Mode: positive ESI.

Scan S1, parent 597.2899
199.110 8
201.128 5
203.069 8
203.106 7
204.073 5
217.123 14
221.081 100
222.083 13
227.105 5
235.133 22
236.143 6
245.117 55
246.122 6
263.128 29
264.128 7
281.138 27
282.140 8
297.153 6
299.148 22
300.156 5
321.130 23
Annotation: Best ion formula, uncertain: C30H45O12+. Retention time: 191 s.
Peak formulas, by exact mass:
- 201.128 = C14H17O+
- 217.123 = C14H17O2+
- 221.081 = C12H13O4+
- 235.133 = C14H19O3+
- 245.117 = C15H17O3+
- 263.128 = C15H19O4+
- 281.138 = C15H21O5+
- 299.148 = C15H23O6+
Possible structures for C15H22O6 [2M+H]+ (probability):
- Hydroheptilidic-acid, CC(C)C1CCC2(O)COC(=O)C2C1C=C(CO)C(=O)O: 30%
- CC(C)C1CCC(O)(CO)C2C(=O)OCC(C(=O)O)=CC12: 7%
- C=C(C(=O)O)C(O)C1C(C(C)C)CCC2(O)COC(=O)C12: 3%
- none of these: 60%

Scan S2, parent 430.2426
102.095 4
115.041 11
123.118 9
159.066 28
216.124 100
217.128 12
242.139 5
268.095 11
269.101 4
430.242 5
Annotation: Likely COC(=O)CCC(=O)OCCN1C(C)(C)CC(OC(=O)CCC(=O)OC)CC1(C)C (C21H35NO8, [M+H]+). Class: Carboxylic acids and derivatives. Retention time: 192 s.
Peak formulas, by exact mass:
- 159.066 = C7H11O4+ (piece *CCOC(=O)CCC(=O)OC)
- 216.124 = C10H18NO4+
- 242.139 = C12H20NO4+
- 268.095 = C13H16O6+•
- 430.242 = precursor
Possible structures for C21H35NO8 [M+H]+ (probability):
- COC(=O)CCC(=O)OCCN1C(C)(C)CC(OC(=O)CCC(=O)OC)CC1(C)C: 77%
- none of these: 23%

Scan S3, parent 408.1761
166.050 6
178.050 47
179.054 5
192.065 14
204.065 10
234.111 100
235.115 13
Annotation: Ion C19H26N3O7+, likely [M+H]+ of C19H25N3O7; structure open. Retention time: 192 s.
Peak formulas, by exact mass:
- 166.050 = C8H8NO3+
- 178.050 = C9H8NO3+
- 192.065 = C10H10NO3+
Possible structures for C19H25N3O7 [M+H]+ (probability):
- CC(C)CC(C(=O)NC(CCC(N)=O)C(=O)O)N1Cc2c(O)cc(O)cc2C1=O (in silico): 12%
- CCC(C)C(C(=O)NC(CCC(N)=O)C(=O)O)N1Cc2c(O)cc(O)cc2C1=O (in silico): 3%
- none of these: 85%

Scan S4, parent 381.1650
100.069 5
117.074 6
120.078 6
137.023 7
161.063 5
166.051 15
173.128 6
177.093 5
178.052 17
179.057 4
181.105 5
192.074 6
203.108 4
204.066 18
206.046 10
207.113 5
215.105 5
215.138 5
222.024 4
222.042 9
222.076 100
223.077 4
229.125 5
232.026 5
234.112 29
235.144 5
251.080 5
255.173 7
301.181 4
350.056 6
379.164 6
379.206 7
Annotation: Best ion formula, uncertain: C18H25N2O7+. Retention time: 194 s.
Peak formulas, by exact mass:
- 137.023 = C7H5O3+
- 166.051 = C8H8NO3+
- 173.128 = C8H17N2O2+
- 203.108 = C13H15O2+
- 204.066 = C11H10NO3+
- 206.046 = C10H8NO4+
- 207.113 = C11H15N2O2+
- 222.076 = C11H12NO4+
- 234.112 = C13H16NO3+
- 235.144 = C13H19N2O2+

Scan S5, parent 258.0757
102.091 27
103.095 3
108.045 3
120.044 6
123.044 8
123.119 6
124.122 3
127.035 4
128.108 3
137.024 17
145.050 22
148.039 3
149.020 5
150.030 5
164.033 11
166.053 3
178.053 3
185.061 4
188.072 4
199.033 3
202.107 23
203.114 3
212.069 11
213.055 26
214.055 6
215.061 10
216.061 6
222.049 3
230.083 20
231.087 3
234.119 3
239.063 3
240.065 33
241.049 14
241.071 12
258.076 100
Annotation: Best ion formula, uncertain: C14H12NO4+. A better scan would help confirm this. Retention time: 195 s.

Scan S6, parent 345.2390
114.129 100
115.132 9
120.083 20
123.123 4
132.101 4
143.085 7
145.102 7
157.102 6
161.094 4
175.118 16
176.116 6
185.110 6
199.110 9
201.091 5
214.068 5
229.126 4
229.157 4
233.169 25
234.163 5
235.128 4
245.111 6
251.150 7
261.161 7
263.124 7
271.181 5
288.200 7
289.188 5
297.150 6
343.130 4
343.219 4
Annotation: Small ions: 145.102 C11H13+, 143.085 C11H11+, 114.129 C7H16N+. No formula scored well. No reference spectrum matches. Retention time: 197 s.

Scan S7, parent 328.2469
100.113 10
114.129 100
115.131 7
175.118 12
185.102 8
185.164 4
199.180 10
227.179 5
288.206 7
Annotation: Best ion formula, uncertain: C18H34NO4+. A better scan would help confirm this. Retention time: 197 s.
Peak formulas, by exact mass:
- 100.113 = C6H14N+
- 114.129 = C7H16N+
- 227.179 = C17H23+

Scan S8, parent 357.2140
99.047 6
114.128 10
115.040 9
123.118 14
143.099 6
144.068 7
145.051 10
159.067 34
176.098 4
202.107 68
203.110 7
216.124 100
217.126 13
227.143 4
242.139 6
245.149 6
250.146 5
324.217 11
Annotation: Likely magnesium adduct ion: MgC17H34N2O2Cl+. Retention time: 200 s.

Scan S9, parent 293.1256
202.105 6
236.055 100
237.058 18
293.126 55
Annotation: Likely Quinolactacin A, CCC(C)C1N=C(O)c2c1n(C)c1ccccc1c2=O (C16H18N2O2, [M+Na]+). Retention time: 203 s.
Peak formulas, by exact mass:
- 236.055 = C12H9N2NaO2+•
- 293.126 = precursor
Possible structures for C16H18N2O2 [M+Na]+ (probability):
- Quinolactacin A, CCC(C)C1N=C(O)c2c1n(C)c1ccccc1c2=O: 74%
- Quinolactacin E, CC(C)CC1NC(=O)c2c1n(C)c1ccccc1c2=O: 4%
- none of these: 22%

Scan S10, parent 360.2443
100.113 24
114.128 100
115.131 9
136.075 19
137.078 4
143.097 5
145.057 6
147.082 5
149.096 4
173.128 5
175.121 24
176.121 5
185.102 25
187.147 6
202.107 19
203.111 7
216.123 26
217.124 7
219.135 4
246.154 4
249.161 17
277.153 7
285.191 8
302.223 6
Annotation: Small ions: 114.128 C7H16N+, 100.113 C6H14N+. No formula scored well. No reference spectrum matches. Retention time: 203 s.

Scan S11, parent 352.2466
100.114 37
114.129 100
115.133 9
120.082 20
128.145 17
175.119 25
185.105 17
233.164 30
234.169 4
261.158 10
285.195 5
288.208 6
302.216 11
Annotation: Best ion formula, uncertain: C20H34NO4+. A better scan would help confirm this. Retention time: 208 s.

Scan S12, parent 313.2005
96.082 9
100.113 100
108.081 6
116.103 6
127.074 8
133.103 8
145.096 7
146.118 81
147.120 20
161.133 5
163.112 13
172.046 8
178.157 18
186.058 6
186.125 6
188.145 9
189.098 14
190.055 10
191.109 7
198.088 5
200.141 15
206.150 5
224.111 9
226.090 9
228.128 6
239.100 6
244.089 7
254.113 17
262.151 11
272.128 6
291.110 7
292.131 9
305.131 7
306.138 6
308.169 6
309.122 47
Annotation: Small ions: 163.112 C11H15O+, 161.133 C12H17+, 108.081 C7H10N+. No formula scored well. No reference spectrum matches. Retention time: 210 s.

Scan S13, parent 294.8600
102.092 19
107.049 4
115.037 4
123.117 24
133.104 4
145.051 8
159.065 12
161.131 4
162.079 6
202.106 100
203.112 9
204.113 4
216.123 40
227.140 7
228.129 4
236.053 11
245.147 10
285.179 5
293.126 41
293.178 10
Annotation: No formula scored well. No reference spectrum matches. Retention time: 210 s.

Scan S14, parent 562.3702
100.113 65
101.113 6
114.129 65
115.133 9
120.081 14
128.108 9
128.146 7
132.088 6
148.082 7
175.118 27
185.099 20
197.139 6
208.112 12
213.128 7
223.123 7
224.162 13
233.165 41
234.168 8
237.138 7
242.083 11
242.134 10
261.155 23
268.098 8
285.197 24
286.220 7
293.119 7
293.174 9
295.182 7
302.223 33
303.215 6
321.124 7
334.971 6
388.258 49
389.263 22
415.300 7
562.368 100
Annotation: Small ions: 128.108 C7H14NO+, 120.081 C8H10N+, 100.113 C6H14N+. Often a marker: 120.081 (phenylalanine immonium); isomers are possible. No formula scored well. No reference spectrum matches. Retention time: 211 s.

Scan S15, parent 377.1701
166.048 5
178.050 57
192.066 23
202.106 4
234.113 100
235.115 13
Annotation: Ion C19H25N2O6+, likely [M+H]+ of C19H24N2O6; structure open. Retention time: 213 s.
Peak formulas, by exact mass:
- 178.050 = C9H8NO3+
- 192.066 = C10H10NO3+
- 234.113 = C13H16NO3+
Possible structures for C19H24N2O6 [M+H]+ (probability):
- CC(C)CC(C(=O)N1CCCC1C(=O)O)N1Cc2c(O)cc(O)cc2C1=O (in silico): 18%
- none of these: 82%

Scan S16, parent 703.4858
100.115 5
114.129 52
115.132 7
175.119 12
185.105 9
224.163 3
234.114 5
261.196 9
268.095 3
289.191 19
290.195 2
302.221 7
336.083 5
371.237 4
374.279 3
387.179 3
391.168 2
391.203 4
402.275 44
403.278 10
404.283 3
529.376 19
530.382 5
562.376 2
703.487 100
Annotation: Best ion formula, uncertain: C36H63N8O6+. Retention time: 214 s.
Peak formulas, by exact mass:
- 114.129 = C7H16N+
- 175.119 = C6H15N4O2+
- 261.196 = C16H25N2O+
- 268.095 = C12H10N7O+
- 289.191 = C17H25N2O2+
- 336.083 = C15H10N7O3+
- 387.179 = C18H23N6O4+
- 402.275 = C23H36N3O3+
- 529.376 = C30H49N4O4+
- 562.376 = C33H48N5O3+
- 703.487 = precursor
Possible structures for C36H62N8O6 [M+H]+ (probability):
- CCC(C)C(C(=O)NC(CCCN=C(N)N)C(=O)O)N(C)C(=O)C(CC(C)C)NC(=O)C(Cc1ccccc1)NC(=O)C(CC(C)C)N(C)C: 17%
- none of these: 83%

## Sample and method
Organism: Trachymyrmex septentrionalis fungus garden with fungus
Acquired on: maXis
Study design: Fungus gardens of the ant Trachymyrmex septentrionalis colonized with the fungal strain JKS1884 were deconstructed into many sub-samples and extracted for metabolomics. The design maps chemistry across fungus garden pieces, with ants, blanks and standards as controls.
Strain: JKS1884
Extract: dichloromethane-methanol 2:1
Method: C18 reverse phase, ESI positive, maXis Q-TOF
Material: fungus garden
Project: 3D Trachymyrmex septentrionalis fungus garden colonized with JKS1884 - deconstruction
